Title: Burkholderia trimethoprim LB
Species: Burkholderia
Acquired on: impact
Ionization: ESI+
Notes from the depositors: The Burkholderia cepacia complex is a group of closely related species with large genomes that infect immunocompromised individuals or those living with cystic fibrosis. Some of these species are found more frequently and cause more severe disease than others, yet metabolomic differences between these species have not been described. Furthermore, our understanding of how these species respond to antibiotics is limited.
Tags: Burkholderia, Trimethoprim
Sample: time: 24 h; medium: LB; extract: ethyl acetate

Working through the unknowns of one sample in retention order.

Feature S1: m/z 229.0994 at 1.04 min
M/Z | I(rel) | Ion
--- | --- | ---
181.0971 | 100 | C9H13N2O2+ loss of CH4S
125.0707 | 31 | C6H9N2O+ loss of C4H8OS
182.0997 | 11 | 
229.1001 | 7 | C10H17N2O2S+ (precursor)
70.0650 | 6 | C4H8N+ loss of C6H9NO2S
153.1019 | 6 | C8H13N2O+ loss of C2H4OS
211.1074 | 3 | 
84.0446 | 3 | 
126.0747 | 2 | 
Assignment: Tentatively cyclo(methionylpropyl), CSCCC1NC(=O)C2CCCN2C1=O or a related isomer (C10H16N2O2S, [M+H]+). Confidence 0.60.
Possible structures for C10H16N2O2S [M+H]+ (probability): cyclo(methionylpropyl), CSCCC1NC(=O)C2CCCN2C1=O (0.60) | not listed (0.40)

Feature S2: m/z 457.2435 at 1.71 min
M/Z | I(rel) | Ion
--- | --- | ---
261.1233 | 100 | C14H17N2O3+ loss of C10H16N2O2
197.1286 | 34 | C10H17N2O2+
136.0754 | 16 | C8H10NO+
262.1270 | 13 | 
107.0496 | 7 | C7H7O+
155.0811 | 6 | C7H11N2O2+
70.0649 | 5 | C4H8N+
198.1317 | 4 | 
233.1288 | 3 | 
169.1339 | 2 | 
154.0739 | 2 | 
Assignment: Tentatively Mabetailiamide, CC(C)C1NC(=O)C2CCCN2C(=O)C(Cc2ccc(O)cc2)NC(=O)C2CCCN2C1=O or a related isomer (C24H32N4O5, [M+H]+). Class: Carboxylic acids and derivatives. Confidence 0.60.
Possible structures for C24H32N4O5 [M+H]+ (probability): Mabetailiamide, CC(C)C1NC(=O)C2CCCN2C(=O)C(Cc2ccc(O)cc2)NC(=O)C2CCCN2C1=O (0.60) | not listed (0.40)

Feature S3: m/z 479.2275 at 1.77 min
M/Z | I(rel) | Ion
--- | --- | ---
283.1058 | 100 | 
284.1090 | 15 | 
299.0926 | 11 | C17H15O5+ loss of C7H17N4Na
281.0815 | 11 | C17H13O4+ loss of C7H19N4NaO
84.9600 | 10 | 
317.1019 | 4 | 
235.0746 | 4 | C16H11O2+
Assignment: Ion C24H32N4NaO5+, likely [M+Na]+ of C24H32N4O5; structure open. Another ion of the same compound would help confirm this. Confidence 0.80.

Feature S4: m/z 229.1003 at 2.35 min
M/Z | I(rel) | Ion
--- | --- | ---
181.0968 | 100 | C9H13N2O2+ loss of CH4S
125.0707 | 33 | C6H9N2O+ loss of C4H8OS
229.1006 | 11 | C10H17N2O2S+ (precursor)
70.0652 | 8 | C4H8N+ loss of C6H9NO2S
182.0988 | 8 | 
153.1018 | 6 | C8H13N2O+ loss of C2H4OS
84.0437 | 3 | 
126.0733 | 3 | 
Assignment: Tentatively cyclo(methionylpropyl), CSCCC1NC(=O)C2CCCN2C1=O or a related isomer (C10H16N2O2S, [M+H]+). Confidence 0.60.
Possible structures for C10H16N2O2S [M+H]+ (probability): cyclo(methionylpropyl), CSCCC1NC(=O)C2CCCN2C1=O (0.60) | not listed (0.40)

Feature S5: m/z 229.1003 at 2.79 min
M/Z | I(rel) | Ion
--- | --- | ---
181.0969 | 100 | C9H13N2O2+ loss of CH4S
125.0707 | 29 | C6H9N2O+ loss of C4H8OS
182.0994 | 11 | 
229.1010 | 7 | C10H17N2O2S+ (precursor)
70.0648 | 5 | C4H8N+ loss of C6H9NO2S
153.1020 | 5 | C8H13N2O+ loss of C2H4OS
84.0439 | 2 | 
126.0728 | 2 | 
97.0765 | 1 | 
98.0597 | 1 | 
Assignment: Tentatively cyclo(methionylpropyl), CSCCC1NC(=O)C2CCCN2C1=O or a related isomer (C10H16N2O2S, [M+H]+). Confidence 0.60.
Possible structures for C10H16N2O2S [M+H]+ (probability): cyclo(methionylpropyl), CSCCC1NC(=O)C2CCCN2C1=O (0.60) | not listed (0.40)

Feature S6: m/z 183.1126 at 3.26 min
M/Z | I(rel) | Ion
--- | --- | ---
155.1179 | 100 | C8H15N2O+ loss of CO
127.1228 | 28 | C7H15N2+ loss of C2O2
183.1125 | 24 | C9H15N2O2+ (precursor)
112.0634 | 12 | 
86.0960 | 9 | C5H12N+ loss of C4H3NO2
99.0551 | 7 | C4H7N2O+ loss of C5H8O
156.1209 | 7 | 
70.0653 | 5 | C4H8N+ loss of C5H7NO2
98.0964 | 5 | C6H12N+ loss of C3H3NO2
138.1277 | 5 | 
84.0812 | 4 | 
100.1115 | 3 | 
128.1254 | 3 | 
Assignment: Ion C9H15N2O2+, likely [M+H]+ of C9H14N2O2; structure open. Confidence 0.77.
Possible structures for C9H14N2O2 [M+H]+ (probability): Cyclo(dehydroala-Leu), C=C1NC(=O)C(CC(C)C)NC1=O (0.25) | Brevibactin B, CC=C1NC(=O)C(C(C)C)NC1=O (0.04) | not listed (0.71)

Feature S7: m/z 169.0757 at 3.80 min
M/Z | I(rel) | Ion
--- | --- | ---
169.0758 | 100 | C11H9N2+ (precursor)
115.0543 | 14 | C9H7+ loss of C2H2N2
142.0656 | 4 | C10H8N+ loss of HCN
116.0561 | 1 | 
140.0503 | 1 | 
Assignment: [M+H]+ of C11H8N2; best candidate, uncertain: Norharman, c1ccc2c(c1)[nH]c1cnccc12. Class: Indoles and derivatives. Confidence 0.54.
Possible structures for C11H8N2 [M+H]+ (probability): Norharman, c1ccc2c(c1)[nH]c1cnccc12 (0.54) | 5-Carboline, c1ccc2c(c1)[nH]c1ccncc12 (0.04) | not listed (0.42)

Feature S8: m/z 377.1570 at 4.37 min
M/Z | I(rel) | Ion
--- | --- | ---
216.0876 | 100 | C10H10N5O+ loss of C6H11NO4
377.1563 | 44 | C16H21N6O5+ (precursor)
217.0907 | 10 | 
345.1319 | 8 | C15H17N6O4+ loss of CH4O
204.0881 | 2 | 
346.1321 | 2 | 
230.1032 | 2 | 
Assignment: Ion formula probably C16H21N6O5+. A better scan would help confirm this. Confidence 0.73.
Possible structures for C16H20N6O5 [M+H]+ (probability): COC(=O)NC(CCc1c(C)nc2n(C)c3nc[nH]c3c(=O)n12)C(=O)OC (0.30) | not listed (0.70)
